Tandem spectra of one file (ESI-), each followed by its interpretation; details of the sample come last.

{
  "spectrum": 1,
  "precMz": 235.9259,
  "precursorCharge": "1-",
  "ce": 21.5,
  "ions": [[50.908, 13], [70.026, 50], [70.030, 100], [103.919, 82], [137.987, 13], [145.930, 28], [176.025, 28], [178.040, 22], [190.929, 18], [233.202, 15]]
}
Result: Reads as inorganic or metal-containing ion. This scan alone may not settle the call. Confidence 0.78. Retention time: 0.6 min.

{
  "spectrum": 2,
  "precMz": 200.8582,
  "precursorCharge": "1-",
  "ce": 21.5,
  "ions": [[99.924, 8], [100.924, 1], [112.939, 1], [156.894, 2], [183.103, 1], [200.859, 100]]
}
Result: Reads as inorganic or metal-containing ion. This scan alone may not settle the call. Confidence 0.78. Retention time: 0.6 min.

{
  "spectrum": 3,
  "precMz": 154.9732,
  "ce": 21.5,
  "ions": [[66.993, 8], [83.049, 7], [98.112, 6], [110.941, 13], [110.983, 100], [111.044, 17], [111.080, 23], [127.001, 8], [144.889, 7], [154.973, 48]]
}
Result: Reads as inorganic or metal-containing ion. Confidence 0.80. Retention time: 0.6 min.

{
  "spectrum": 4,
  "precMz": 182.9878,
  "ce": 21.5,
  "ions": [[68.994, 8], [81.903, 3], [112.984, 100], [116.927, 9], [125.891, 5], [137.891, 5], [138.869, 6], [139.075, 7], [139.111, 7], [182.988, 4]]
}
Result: Reads as inorganic or metal-containing ion. Confidence 0.80. Retention time: 0.5 min.

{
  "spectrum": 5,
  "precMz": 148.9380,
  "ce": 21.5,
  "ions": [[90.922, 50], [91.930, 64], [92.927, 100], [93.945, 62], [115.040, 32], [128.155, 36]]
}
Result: Reads as inorganic or metal-containing ion. Confidence 0.80. The spectrum may be mixed. Retention time: 0.6 min.

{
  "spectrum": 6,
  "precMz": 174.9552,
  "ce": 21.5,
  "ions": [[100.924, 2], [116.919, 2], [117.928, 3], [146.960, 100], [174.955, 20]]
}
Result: Reads as inorganic or metal-containing ion. Confidence 0.80. Retention time: 0.6 min.

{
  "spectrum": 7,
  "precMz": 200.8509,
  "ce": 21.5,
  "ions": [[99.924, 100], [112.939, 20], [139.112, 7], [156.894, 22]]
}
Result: Reads as inorganic or metal-containing ion. This scan alone may not settle the call. Confidence 0.78. The spectrum may be mixed. Retention time: 0.6 min.

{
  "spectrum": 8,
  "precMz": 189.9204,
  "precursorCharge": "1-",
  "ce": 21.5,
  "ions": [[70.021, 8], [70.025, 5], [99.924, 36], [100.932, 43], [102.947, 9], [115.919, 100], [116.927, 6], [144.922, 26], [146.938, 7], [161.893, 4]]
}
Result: Reads as inorganic or metal-containing ion. Confidence 0.80. Retention time: 0.6 min.

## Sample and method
Organism: Solanum lycopersicum
Instrument: Thermo Q Exactive Plus Orbitrap
Strain: Moneymaker
Method: C30 reversed phase, negative mode
Extract: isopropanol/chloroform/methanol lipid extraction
Treatment: hypoxia (48 h waterlogging)
Material: roots
Run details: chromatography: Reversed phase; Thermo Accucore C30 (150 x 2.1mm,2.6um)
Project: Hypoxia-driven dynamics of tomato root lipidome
